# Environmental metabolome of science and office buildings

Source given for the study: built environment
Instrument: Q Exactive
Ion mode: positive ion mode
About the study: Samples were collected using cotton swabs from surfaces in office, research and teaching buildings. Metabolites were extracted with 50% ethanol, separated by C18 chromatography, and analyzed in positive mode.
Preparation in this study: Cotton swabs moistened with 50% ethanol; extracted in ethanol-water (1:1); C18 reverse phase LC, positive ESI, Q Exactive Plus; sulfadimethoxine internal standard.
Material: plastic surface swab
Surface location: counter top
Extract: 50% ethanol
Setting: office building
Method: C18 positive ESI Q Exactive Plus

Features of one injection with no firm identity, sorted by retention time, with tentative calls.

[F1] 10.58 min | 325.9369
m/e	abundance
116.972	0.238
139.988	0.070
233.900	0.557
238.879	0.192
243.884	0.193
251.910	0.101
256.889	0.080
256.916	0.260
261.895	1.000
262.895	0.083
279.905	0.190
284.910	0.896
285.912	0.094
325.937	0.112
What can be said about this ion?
Reads as inorganic or metal-containing ion.

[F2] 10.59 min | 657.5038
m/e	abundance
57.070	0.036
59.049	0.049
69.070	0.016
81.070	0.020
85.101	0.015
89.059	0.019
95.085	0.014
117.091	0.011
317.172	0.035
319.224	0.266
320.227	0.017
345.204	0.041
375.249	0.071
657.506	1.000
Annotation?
Ion formula probably C39H70NaO6+.

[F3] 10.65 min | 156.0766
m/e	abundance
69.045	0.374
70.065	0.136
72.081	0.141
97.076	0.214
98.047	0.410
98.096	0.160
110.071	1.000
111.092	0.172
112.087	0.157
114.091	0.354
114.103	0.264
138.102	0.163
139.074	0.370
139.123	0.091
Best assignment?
Precursor loses CO2 to 112.087, CH2O2 to 110.071. Fragments: 110.071 C5H8N3+, 97.076 C5H9N2+, 69.045 C3H5N2+. [M+H]+ of C6H9N3O2, probably histidine, NC(Cc1c[nH]cn1)C(=O)O.
Chance of each structure for C6H9N3O2 [M+H]+: histidine, NC(Cc1c[nH]cn1)C(=O)O, p=75%; other, p=25%
